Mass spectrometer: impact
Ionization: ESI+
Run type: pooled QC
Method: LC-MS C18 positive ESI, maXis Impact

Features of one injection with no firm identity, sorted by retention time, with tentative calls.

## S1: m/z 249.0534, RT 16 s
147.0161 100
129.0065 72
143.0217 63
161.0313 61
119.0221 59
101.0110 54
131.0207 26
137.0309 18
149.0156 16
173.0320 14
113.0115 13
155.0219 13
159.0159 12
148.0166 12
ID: Reads as calcium adduct ion (CaC11H14N2Cl+). Estimated probability 0.58.

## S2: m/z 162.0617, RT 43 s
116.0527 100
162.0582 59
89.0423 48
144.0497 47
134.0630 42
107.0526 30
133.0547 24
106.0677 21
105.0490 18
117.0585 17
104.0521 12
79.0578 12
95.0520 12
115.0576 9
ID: Likely formula C6H11NO2S ([M+H]+, ion C6H12NO2S+). Estimated probability 0.85.
Fragment ions: 162.0582 precursor | 144.0497 C6H10NOS+ (loss of H2O) | 134.0630 C5H12NOS+ (loss of CO) | 116.0527 C5H10NS+ (loss of CH2O2) | 107.0526 C4H11OS+ (loss of C2HNO) | 106.0677 C4H12NS+ (loss of C2O2) | 104.0521 C4H10NS+ (loss of C2H2O2) | 89.0423 C4H9S+ (loss of C2H3NO2)

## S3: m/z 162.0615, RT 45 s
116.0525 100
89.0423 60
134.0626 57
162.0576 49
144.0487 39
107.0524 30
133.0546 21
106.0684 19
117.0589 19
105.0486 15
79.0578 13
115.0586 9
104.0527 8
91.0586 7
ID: Likely formula C6H11NO2S ([M+H]+, ion C6H12NO2S+). Estimated probability 0.85.
Fragment ions: 162.0576 precursor | 144.0487 C6H10NOS+ (loss of H2O) | 116.0525 C5H10NS+ (loss of CH2O2) | 107.0524 C4H11OS+ (loss of C2HNO) | 106.0684 C4H12NS+ (loss of C2O2) | 104.0527 C4H10NS+ (loss of C2H2O2) | 91.0586 C4H11S+ (loss of C2HNO2) | 89.0423 C4H9S+ (loss of C2H3NO2)

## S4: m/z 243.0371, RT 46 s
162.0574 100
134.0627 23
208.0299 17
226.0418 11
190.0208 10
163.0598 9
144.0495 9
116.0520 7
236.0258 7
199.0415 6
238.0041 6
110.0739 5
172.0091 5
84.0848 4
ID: Formula candidates: C10H12ClN2OS+ (47% of fragment height). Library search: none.

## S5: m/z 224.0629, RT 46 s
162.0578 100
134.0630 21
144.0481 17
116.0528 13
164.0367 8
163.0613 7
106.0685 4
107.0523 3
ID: Formula: undetermined. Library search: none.

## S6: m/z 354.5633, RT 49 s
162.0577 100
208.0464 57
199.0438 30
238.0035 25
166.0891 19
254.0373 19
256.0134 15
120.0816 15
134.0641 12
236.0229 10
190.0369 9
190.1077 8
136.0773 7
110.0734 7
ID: Fragments with one fitting formula: 120.0816 C8H10N+. Possible markers: 120.0816 (phenylalanine immonium). Formula: undetermined. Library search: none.

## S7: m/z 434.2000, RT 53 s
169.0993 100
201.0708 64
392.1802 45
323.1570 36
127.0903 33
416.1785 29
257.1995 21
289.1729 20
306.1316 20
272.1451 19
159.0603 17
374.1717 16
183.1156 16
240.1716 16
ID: Precursor loses C6H10O5 to 272.1451. Formula: undetermined. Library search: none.

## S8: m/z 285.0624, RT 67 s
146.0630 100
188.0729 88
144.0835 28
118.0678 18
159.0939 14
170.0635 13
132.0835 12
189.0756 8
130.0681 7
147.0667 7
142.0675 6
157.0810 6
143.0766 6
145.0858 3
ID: Tentative composition C11H14N2O5P+. A better scan would help confirm this. Some main peaks are unassigned, so the spectrum may be mixed.

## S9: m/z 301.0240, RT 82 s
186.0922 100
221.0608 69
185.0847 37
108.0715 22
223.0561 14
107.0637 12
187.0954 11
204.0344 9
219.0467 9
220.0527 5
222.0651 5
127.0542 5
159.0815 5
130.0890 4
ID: Formula candidates: C12H14ClN2OS2+ (71% of fragment height). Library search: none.

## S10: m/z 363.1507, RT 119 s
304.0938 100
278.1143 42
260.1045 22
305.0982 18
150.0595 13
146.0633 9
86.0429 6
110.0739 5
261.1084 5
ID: Formula candidates: C15H28N2O4PS+ (94% of fragment height). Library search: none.

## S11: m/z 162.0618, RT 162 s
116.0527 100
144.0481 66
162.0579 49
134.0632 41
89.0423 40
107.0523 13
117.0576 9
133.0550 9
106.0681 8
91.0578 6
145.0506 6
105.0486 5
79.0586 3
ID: Likely formula C6H11NO2S ([M+H]+, ion C6H12NO2S+). Estimated probability 0.83.
Fragment ions: 162.0579 precursor | 144.0481 C6H10NOS+ (loss of H2O) | 134.0632 C5H12NOS+ (loss of CO) | 116.0527 C5H10NS+ (loss of CH2O2) | 107.0523 C4H11OS+ (loss of C2HNO) | 106.0681 C4H12NS+ (loss of C2O2) | 91.0578 C4H11S+ (loss of C2HNO2) | 89.0423 C4H9S+ (loss of C2H3NO2)

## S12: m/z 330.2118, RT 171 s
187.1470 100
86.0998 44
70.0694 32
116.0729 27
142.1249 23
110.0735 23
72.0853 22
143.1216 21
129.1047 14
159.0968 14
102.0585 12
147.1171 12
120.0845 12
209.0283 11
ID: Fragments with one fitting formula: 142.1249 C8H16NO+. Formula: undetermined. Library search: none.

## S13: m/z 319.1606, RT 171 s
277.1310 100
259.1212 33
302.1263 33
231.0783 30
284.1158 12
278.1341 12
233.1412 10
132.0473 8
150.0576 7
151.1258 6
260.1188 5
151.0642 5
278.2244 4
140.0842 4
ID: Likely metal adduct ion. Estimated probability 0.55.

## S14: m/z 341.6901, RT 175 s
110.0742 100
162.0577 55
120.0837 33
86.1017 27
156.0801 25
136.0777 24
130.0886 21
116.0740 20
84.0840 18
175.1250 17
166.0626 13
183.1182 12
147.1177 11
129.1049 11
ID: Fragments with one fitting formula: 130.0886 C6H12NO2+. Formula: undetermined. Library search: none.

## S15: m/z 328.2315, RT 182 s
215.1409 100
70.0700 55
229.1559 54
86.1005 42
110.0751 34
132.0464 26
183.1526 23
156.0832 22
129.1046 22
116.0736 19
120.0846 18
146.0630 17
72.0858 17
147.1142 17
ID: Tentative composition C14H34NO7+. This spectrum alone may not be enough to confirm it. Some main peaks are unassigned, so the spectrum may be mixed.

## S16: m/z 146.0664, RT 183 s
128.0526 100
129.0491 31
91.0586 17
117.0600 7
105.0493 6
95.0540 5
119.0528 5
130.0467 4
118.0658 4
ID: Likely formula C6H11NOS ([M+H]+, ion C6H12NOS+). Estimated probability 0.88.
Fragment ions: 128.0526 C6H10NS+ (loss of H2O) | 119.0528 C5H11OS+ (loss of HCN) | 91.0586 C4H11S+ (loss of C2HNO)

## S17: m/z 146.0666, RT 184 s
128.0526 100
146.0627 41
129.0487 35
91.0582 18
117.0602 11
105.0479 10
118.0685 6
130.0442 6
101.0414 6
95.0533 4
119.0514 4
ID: Likely formula C6H11NOS ([M+H]+, ion C6H12NOS+). Estimated probability 0.88.
Fragment ions: 146.0627 precursor | 128.0526 C6H10NS+ (loss of H2O) | 118.0685 C5H12NS+ (loss of CO) | 101.0414 C5H9S+ (loss of CH3NO) | 91.0582 C4H11S+ (loss of C2HNO)

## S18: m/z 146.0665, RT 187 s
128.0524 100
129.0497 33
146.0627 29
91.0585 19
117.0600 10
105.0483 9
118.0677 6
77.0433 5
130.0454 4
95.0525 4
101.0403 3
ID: Likely formula C6H11NOS ([M+H]+, ion C6H12NOS+). Estimated probability 0.88.
Fragment ions: 146.0627 precursor | 128.0524 C6H10NS+ (loss of H2O) | 118.0677 C5H12NS+ (loss of CO) | 91.0585 C4H11S+ (loss of C2HNO) | 77.0433 C3H9S+ (loss of C3H3NO)

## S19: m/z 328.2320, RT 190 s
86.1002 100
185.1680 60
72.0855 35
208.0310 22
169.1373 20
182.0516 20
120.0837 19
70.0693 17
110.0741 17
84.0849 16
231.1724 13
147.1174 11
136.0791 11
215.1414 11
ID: Tentative composition C14H34NO7+. This spectrum alone may not be enough to confirm it. Some main peaks are unassigned, so the spectrum may be mixed.

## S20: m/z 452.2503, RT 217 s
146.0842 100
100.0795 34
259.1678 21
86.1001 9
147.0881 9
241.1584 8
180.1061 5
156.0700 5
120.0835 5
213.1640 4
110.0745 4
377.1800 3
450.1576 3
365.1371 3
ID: Tentative composition C20H38NO10+. This spectrum alone may not be enough to confirm it. Some main peaks are unassigned, so the spectrum may be mixed.

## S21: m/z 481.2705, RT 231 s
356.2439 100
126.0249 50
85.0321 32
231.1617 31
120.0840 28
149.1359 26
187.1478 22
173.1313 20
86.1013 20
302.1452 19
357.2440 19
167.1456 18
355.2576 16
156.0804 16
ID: Fragments with one fitting formula: 167.1456 C11H19O+. Formula: undetermined. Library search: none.

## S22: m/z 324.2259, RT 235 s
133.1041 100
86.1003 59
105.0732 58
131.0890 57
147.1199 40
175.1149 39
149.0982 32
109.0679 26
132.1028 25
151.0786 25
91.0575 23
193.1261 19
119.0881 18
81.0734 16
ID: Formula: undetermined. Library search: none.

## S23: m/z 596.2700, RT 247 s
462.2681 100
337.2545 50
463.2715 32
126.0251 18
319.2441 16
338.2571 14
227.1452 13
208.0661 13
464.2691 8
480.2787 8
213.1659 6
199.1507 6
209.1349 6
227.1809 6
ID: Formula candidates: C33H42NO7S+ (94% of fragment height). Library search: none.

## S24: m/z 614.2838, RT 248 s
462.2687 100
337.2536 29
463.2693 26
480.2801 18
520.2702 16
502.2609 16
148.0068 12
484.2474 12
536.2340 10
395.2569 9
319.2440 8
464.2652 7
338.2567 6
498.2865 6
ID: Tentative composition C26H49N2O10S2+. What was isolated is the M+1 isotope of that ion. Estimated probability 0.74.

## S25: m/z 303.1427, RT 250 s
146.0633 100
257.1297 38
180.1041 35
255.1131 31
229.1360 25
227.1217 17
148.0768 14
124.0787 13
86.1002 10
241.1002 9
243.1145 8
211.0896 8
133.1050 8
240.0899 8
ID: Formula: undetermined. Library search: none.

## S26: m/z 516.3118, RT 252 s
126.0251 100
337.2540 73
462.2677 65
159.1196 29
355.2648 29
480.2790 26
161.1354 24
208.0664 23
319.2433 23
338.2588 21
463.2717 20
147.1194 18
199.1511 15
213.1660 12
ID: Formula candidates: C26H47NO7P+ (86% of fragment height). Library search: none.

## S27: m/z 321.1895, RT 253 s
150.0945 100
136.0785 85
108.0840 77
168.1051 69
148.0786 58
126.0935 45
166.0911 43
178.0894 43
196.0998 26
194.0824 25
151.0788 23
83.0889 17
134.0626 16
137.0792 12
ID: Fragments with one fitting formula: 126.0935 C7H12NO+. Formula: undetermined. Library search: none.

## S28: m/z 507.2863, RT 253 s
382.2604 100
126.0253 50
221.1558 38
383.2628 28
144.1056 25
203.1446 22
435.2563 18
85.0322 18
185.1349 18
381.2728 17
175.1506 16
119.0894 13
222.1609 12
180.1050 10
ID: Formula: undetermined. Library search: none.

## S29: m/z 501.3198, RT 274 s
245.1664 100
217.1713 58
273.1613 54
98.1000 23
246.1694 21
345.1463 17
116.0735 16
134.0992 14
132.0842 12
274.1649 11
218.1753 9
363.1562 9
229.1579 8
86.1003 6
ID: Formula candidates: C25H45N2O8+ (69% of fragment height). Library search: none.
